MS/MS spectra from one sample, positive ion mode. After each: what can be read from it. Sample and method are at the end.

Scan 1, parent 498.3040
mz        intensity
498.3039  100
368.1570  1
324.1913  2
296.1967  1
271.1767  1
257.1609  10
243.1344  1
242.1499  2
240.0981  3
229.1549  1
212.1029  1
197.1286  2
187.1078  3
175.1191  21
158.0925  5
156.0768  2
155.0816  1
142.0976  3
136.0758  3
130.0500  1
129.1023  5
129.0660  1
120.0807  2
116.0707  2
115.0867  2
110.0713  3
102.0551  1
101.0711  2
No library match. Formula: undetermined. Low-mass fragments fit 158.0925 C6H12N3O2+, 156.0768 C6H10N3O2+, 155.0816 C7H11N2O2+, 142.0976 C6H12N3O+, 136.0758 C8H10NO+, 130.0500 C5H8NO3+, 129.1023 C6H13N2O+, 129.0660 C5H9N2O2+, 120.0807 C8H10N+, 116.0707 C5H10NO2+, 115.0867 C5H11N2O+, 110.0713 C5H8N3+, 102.0551 C4H8NO2+, 101.0711 C4H9N2O+. Possible markers: 110.0713 (histidine immonium). tR 1.9 min.

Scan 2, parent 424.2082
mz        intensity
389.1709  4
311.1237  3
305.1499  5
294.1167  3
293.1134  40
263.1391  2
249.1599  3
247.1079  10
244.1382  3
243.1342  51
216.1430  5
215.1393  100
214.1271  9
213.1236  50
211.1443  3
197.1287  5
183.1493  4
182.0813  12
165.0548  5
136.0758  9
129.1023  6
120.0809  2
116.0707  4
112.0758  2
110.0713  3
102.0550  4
Tentatively Ile-Tyr-Glu, CCC(C)C(N)C(=O)NC(Cc1ccc(O)cc1)C(=O)NC(CCC(=O)O)C(=O)O or a related isomer (C20H29N3O7, [M+H]+). Confidence 0.52. tR 1.9 min.
Annotated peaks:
129.1023 C6H13N2O+
136.0758 C8H10NO+
165.0548 C9H9O3+
182.0813 C9H12NO3+
197.1287 C10H17N2O2+
213.1236 C10H17N2O3+
215.1393 C10H19N2O3+
243.1342 C11H19N2O4+
247.1079 C13H15N2O3+
293.1134 C14H17N2O5+
305.1499 C16H21N2O4+

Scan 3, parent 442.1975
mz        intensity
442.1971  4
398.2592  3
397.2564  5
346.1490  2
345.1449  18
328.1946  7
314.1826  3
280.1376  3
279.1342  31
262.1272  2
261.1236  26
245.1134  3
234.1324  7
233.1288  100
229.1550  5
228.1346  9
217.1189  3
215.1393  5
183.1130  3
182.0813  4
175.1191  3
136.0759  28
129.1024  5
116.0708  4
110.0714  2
Tentatively Pro-Tyr-Tyr, O=C(O)C(Cc1ccc(O)cc1)NC(=O)C(Cc1ccc(O)cc1)NC(=O)C1CCCN1 or a related isomer (C23H27N3O6, [M+H]+). Confidence 0.52. tR 2.0 min.
Ranked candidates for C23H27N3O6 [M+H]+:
Pro-Tyr-Tyr, O=C(O)C(Cc1ccc(O)cc1)NC(=O)C(Cc1ccc(O)cc1)NC(=O)C1CCCN1, p=38%
something else, p=62%
Annotated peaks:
129.1024 C6H13N2O+
136.0759 C8H10NO+
215.1393 C10H19N2O3+
228.1346 C10H18N3O3+
229.1550 C11H21N2O3+
233.1288 C13H17N2O2+
261.1236 C14H17N2O3+
279.1342 C14H19N2O4+
345.1449 C18H21N2O5+ (loss of C5H7NO)
442.1971 C23H28N3O6+ precursor

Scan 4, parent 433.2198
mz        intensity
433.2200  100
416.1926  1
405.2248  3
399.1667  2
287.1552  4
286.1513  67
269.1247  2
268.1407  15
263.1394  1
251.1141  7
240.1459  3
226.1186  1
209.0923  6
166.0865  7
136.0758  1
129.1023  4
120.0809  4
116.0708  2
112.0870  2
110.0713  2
C20H29N6O5+; most likely C20H28N6O5 as [M+H]+. No structure assigned. Likely class: Polypeptides. Confidence 0.87. tR 2.0 min.
Annotated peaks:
120.0809 C8H10N+
129.1023 C6H13N2O+
166.0865 C9H12NO2+
209.0923 C10H13N2O3+
240.1459 C10H18N5O2+
251.1141 C11H15N4O3+
268.1407 C11H18N5O3+
286.1513 C11H20N5O4+
433.2200 C20H29N6O5+ precursor

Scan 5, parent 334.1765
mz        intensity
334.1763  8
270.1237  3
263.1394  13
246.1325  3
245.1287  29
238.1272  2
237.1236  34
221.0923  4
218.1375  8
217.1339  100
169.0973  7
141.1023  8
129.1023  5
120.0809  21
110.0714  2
Tentatively Pro-Phe-Ala, CC(NC(=O)C(Cc1ccccc1)NC(=O)C1CCCN1)C(=O)O or a related isomer (C17H23N3O4, [M+H]+). Confidence 0.52. tR 2.0 min.
Ranked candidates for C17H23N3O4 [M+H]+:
Pro-Phe-Ala, CC(NC(=O)C(Cc1ccccc1)NC(=O)C1CCCN1)C(=O)O, p=42%
something else, p=58%
Annotated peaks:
120.0809 C8H10N+
129.1023 C6H13N2O+
141.1023 C7H13N2O+
169.0973 C8H13N2O2+
217.1339 C13H17N2O+
221.0923 C11H13N2O3+
237.1236 C12H17N2O3+ (loss of C5H7NO)
245.1287 C14H17N2O2+ (loss of C3H7NO2)
263.1394 C14H19N2O3+ (loss of C3H5NO)
334.1763 C17H24N3O4+ precursor

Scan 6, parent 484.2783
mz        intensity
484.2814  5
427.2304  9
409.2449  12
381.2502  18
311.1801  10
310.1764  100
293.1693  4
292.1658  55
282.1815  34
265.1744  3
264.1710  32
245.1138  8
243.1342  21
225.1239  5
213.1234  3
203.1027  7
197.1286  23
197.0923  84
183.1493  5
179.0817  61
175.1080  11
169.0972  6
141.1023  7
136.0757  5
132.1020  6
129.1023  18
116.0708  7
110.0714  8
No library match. Formula: undetermined. Low-mass fragments fit 169.0972 C8H13N2O2+, 141.1023 C7H13N2O+, 132.1020 C6H14NO2+, 129.1023 C6H13N2O+, 116.0708 C5H10NO2+, 110.0714 C5H8N3+. tR 2.0 min.

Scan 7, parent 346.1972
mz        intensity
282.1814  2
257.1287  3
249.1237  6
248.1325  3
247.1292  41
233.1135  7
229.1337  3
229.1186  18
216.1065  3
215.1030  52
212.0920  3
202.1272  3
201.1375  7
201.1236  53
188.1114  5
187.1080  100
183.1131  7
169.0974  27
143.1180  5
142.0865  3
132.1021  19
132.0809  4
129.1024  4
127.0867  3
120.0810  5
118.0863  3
Tentatively Ile-Asp-Val, CCC(C)C(N)C(=O)NC(CC(=O)O)C(=O)NC(C(=O)O)C(C)C or a related isomer (C15H27N3O6, [M+H]+). Likely class: Polypeptides. Confidence 0.51. tR 2.0 min.
Annotated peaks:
120.0810 C8H10N+
132.0809 C9H10N+
132.1021 C6H14NO2+
143.1180 C7H15N2O+
169.0974 C8H13N2O2+
183.1131 C9H15N2O2+
187.1080 C8H15N2O3+
201.1236 C9H17N2O3+
215.1030 C9H15N2O4+
229.1186 C10H17N2O4+
233.1135 C9H17N2O5+
247.1292 C10H19N2O5+ (loss of C5H9NO)
249.1237 C13H17N2O3+ (loss of C2H11NO3)

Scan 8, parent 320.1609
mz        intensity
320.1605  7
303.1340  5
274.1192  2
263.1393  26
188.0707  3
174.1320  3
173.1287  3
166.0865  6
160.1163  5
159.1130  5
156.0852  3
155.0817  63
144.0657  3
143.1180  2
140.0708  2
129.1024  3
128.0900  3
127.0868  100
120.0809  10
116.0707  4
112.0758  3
Likely Gly-Pro-Phe, NCC(=O)N1CCCC1C(=O)NC(Cc1ccccc1)C(=O)O or a close isomer (C16H21N3O4, [M+H]+). Likely class: Polypeptides. Confidence 0.73. tR 2.0 min.
Ranked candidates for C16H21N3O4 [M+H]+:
Gly-Pro-Phe, NCC(=O)N1CCCC1C(=O)NC(Cc1ccccc1)C(=O)O, p=73%
something else, p=27%
Annotated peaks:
116.0707 C5H10NO2+
120.0809 C8H10N+
127.0868 C6H11N2O+
155.0817 C7H11N2O2+
159.1130 C7H15N2O2+
166.0865 C9H12NO2+
263.1393 C14H19N2O3+ (loss of C2H3NO)
303.1340 C16H19N2O4+ (loss of NH3)
320.1605 C16H22N3O4+ precursor

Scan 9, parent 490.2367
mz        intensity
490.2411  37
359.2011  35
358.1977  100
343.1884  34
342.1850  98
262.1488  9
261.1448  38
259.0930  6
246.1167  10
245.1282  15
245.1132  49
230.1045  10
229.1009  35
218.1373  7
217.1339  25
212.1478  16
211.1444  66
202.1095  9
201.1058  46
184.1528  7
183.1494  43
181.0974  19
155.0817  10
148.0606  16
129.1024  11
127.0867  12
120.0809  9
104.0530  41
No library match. Candidate ion formulas, none certain: C25H36N3O5S+ (score 0.31, explains 100%). Low-mass fragments fit 155.0817 C7H11N2O2+, 148.0606 C5H10NO4+, 129.1024 C6H13N2O+, 127.0867 C6H11N2O+, 120.0809 C8H10N+. tR 2.0 min.

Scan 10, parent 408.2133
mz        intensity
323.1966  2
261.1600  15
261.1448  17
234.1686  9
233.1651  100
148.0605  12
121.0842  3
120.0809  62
Tentatively Phe-Leu-Glu, CC(C)CC(NC(=O)C(N)Cc1ccccc1)C(=O)NC(CCC(=O)O)C(=O)O or a related isomer (C20H29N3O6, [M+H]+). Likely class: Polypeptides. Confidence 0.53. tR 2.1 min.
Ranked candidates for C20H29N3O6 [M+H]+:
Phe-Leu-Glu, CC(C)CC(NC(=O)C(N)Cc1ccccc1)C(=O)NC(CCC(=O)O)C(=O)O, p=27%
Phe-Ile-Glu, CCC(C)C(NC(=O)C(N)Cc1ccccc1)C(=O)NC(CCC(=O)O)C(=O)O, p=11%
Ile-Phe-Glu, CCC(C)C(N)C(=O)NC(Cc1ccccc1)C(=O)NC(CCC(=O)O)C(=O)O, p=3%
something else, p=59%
Annotated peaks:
120.0809 C8H10N+
148.0605 C5H10NO4+
233.1651 C14H21N2O+
261.1448 C11H21N2O5+
261.1600 C15H21N2O2+

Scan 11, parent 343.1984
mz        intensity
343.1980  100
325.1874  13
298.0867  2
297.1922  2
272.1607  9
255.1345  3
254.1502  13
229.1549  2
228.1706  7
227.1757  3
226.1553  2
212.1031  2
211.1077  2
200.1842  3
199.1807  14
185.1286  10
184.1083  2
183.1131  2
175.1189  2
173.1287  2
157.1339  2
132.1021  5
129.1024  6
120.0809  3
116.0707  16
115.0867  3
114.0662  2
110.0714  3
Best ion formula, uncertain: C15H27N4O5+. Confidence 0.81. tR 2.1 min.
Annotated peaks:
110.0714 C5H8N3+
114.0662 C4H8N3O+
115.0867 C5H11N2O+
116.0707 C5H10NO2+
120.0809 C8H10N+
129.1024 C6H13N2O+
132.1021 C6H14NO2+
157.1339 C8H17N2O+
173.1287 C8H17N2O2+
175.1189 C6H15N4O2+
183.1131 C9H15N2O2+
184.1083 C8H14N3O2+
185.1286 C9H17N2O2+
199.1807 C11H23N2O+
211.1077 C10H15N2O3+
212.1031 C9H14N3O3+
226.1553 C11H20N3O2+
227.1757 C12H23N2O2+
228.1706 C11H22N3O2+
229.1549 C11H21N2O3+
254.1502 C12H20N3O3+ (loss of C3H7NO2)
255.1345 C12H19N2O4+ (loss of C3H8N2O)
272.1607 C12H22N3O4+ (loss of C3H5NO)
297.1922 C14H25N4O3+ (loss of CH2O2)
325.1874 C15H25N4O4+ (loss of H2O)
343.1980 C15H27N4O5+ precursor

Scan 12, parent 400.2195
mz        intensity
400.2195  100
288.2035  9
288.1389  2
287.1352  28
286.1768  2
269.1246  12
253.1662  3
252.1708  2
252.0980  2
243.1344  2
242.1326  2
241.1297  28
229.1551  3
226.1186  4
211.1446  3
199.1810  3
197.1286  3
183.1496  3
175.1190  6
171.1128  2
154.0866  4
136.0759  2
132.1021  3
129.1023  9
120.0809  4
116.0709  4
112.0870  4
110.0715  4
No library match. Candidate ion formulas, none certain: C17H30N5O6+ (score 0.85, explains 100%). The first would be C17H29N5O6 as [M+H]+. If C17H30N5O6+: main product ions: 288.2035 C12H26N5O3+, 287.1352 C11H19N4O5+, 286.1768 C13H24N3O4+, 269.1246 C11H17N4O4+, 253.1662 C12H21N4O2+, 252.1708 C13H22N3O2+, 252.0980 C11H14N3O4+, 241.1297 C10H17N4O3+, 229.1551 C11H21N2O3+, 226.1186 C10H16N3O3+, 211.1446 C11H19N2O2+, 199.1810 C11H23N2O+, 197.1286 C10H17N2O2+, 183.1496 C10H19N2O+, 175.1190 C6H15N4O2+, 171.1128 C8H15N2O2+, 154.0866 C8H12NO2+, 136.0759 C8H10NO+, 132.1021 C6H14NO2+, 129.1023 C6H13N2O+, 120.0809 C8H10N+, 116.0709 C5H10NO2+, 112.0870 C5H10N3+, 110.0715 C5H8N3+. tR 2.1 min.

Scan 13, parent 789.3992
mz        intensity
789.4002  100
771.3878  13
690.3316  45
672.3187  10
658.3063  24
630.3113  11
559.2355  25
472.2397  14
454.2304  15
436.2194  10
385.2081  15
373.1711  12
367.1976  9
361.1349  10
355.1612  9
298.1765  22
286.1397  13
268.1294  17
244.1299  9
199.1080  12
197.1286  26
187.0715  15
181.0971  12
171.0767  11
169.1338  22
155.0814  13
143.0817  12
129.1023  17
Best ion formula, uncertain: C33H57N8O14+. Confidence 0.66. tR 2.2 min.
Annotated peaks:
129.1023 C6H13N2O+
143.0817 C6H11N2O2+
155.0814 C7H11N2O2+
169.1338 C9H17N2O+
171.0767 C7H11N2O3+
181.0971 C9H13N2O2+
187.0715 C7H11N2O4+
197.1286 C10H17N2O2+
199.1080 C9H15N2O3+
268.1294 C12H18N3O4+
286.1397 C12H20N3O5+
298.1765 C14H24N3O4+
559.2355 C22H35N6O11+
672.3187 C28H46N7O12+
690.3316 C28H48N7O13+ (loss of C5H9NO)
771.3878 C33H55N8O13+ (loss of H2O)
789.4002 C33H57N8O14+ precursor

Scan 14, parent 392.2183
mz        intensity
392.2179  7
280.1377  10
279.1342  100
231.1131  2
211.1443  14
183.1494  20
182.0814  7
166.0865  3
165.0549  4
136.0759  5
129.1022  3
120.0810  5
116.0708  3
Tentatively Ile-Pro-Tyr, CCC(C)C(N)C(=O)N1CCCC1C(=O)NC(Cc1ccc(O)cc1)C(=O)O or a related isomer (C20H29N3O5, [M+H]+). Confidence 0.51. tR 2.2 min.
Annotated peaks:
120.0810 C8H10N+
136.0759 C8H10NO+
182.0814 C9H12NO3+
183.1494 C10H19N2O+
211.1443 C11H19N2O2+
279.1342 C14H19N2O4+
392.2179 C20H30N3O5+ precursor

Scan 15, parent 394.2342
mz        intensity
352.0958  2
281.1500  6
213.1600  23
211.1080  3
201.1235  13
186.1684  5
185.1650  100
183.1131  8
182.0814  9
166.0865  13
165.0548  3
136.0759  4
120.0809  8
Tentatively Val-Leu-Tyr, CC(C)CC(NC(=O)C(N)C(C)C)C(=O)NC(Cc1ccc(O)cc1)C(=O)O or a related isomer (C20H31N3O5, [M+H]+). Likely class: Polypeptides. Confidence 0.52. tR 2.3 min.
Annotated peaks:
120.0809 C8H10N+
166.0865 C9H12NO2+
182.0814 C9H12NO3+
183.1131 C9H15N2O2+
185.1650 C10H21N2O+
201.1235 C9H17N2O3+
213.1600 C11H21N2O2+
281.1500 C14H21N2O4+

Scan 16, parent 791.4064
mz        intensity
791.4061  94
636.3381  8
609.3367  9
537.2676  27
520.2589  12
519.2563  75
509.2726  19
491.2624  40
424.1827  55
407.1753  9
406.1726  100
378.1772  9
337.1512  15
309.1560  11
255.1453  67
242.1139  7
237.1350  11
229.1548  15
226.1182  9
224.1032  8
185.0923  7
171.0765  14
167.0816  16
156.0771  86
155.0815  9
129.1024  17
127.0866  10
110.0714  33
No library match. Formula: undetermined. Low-mass fragments fit 171.0765 C7H11N2O3+, 167.0816 C8H11N2O2+, 156.0771 C6H10N3O2+, 155.0815 C7H11N2O2+, 129.1024 C6H13N2O+, 127.0866 C6H11N2O+, 110.0714 C5H8N3+. Possible markers: 110.0714 (histidine immonium). tR 2.3 min.

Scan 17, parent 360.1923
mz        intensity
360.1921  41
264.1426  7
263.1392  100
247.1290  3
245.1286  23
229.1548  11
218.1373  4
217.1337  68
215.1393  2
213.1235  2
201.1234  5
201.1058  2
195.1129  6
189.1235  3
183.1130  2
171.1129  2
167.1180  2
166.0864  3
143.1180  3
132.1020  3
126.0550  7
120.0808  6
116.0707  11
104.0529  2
Tentatively Pro-Pro-Phe, O=C(O)C(Cc1ccccc1)NC(=O)C1CCCN1C(=O)C1CCCN1 or a related isomer (C19H25N3O4, [M+H]+). Confidence 0.55. tR 2.3 min.
Ranked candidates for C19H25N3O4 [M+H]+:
Pro-Pro-Phe, O=C(O)C(Cc1ccccc1)NC(=O)C1CCCN1C(=O)C1CCCN1, p=55%
Pro-Phe-Pro, O=C(NC(Cc1ccccc1)C(=O)N1CCCC1C(=O)O)C1CCCN1, p=9%
something else, p=36%
Annotated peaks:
116.0707 C5H10NO2+
120.0808 C8H10N+
126.0550 C6H8NO2+
195.1129 C10H15N2O2+
201.1234 C9H17N2O3+
217.1337 C13H17N2O+
229.1548 C11H21N2O3+
245.1286 C14H17N2O2+
263.1392 C14H19N2O3+ (loss of C5H7NO)
360.1921 C19H26N3O4+ precursor

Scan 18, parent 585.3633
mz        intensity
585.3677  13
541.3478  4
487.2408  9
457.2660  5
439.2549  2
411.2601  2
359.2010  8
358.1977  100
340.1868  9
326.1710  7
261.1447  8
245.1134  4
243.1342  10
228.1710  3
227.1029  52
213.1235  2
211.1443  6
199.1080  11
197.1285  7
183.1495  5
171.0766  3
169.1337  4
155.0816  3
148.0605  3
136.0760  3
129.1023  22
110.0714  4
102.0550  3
Best ion formula, uncertain: C27H49N6O8+. Confidence 0.75. tR 2.3 min.
Annotated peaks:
129.1023 C6H13N2O+
169.1337 C9H17N2O+
183.1495 C10H19N2O+
197.1285 C10H17N2O2+
199.1080 C9H15N2O3+
211.1443 C11H19N2O2+
227.1029 C10H15N2O4+
243.1342 C11H19N2O4+
261.1447 C11H21N2O5+
326.1710 C15H24N3O5+
340.1868 C16H26N3O5+
358.1977 C16H28N3O6+
457.2660 C21H37N4O7+
585.3677 C27H49N6O8+ precursor

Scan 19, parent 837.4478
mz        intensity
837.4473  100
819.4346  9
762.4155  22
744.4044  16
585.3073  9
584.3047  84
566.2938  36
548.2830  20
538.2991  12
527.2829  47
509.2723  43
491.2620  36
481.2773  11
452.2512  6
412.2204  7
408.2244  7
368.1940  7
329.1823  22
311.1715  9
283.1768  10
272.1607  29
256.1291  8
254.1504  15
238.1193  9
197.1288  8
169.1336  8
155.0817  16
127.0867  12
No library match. Formula: undetermined. Mass differences fit C2H5NO2 to 762.4155. Low-mass fragments fit 169.1336 C9H17N2O+, 155.0817 C7H11N2O2+, 127.0867 C6H11N2O+. tR 2.3 min.

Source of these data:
Source: Mycolicibacterium sp. BK556
Acquired on: Q Exactive
Study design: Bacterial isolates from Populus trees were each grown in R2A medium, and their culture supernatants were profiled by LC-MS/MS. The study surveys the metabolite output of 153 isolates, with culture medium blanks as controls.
Strain: Mycolicibacterium sp. BK556
Medium: R2A
Extract: methanol-water (1:1)
Material: culture supernatant
Method: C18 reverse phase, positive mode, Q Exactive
Dataset: Populus trees 153 microbial isolates
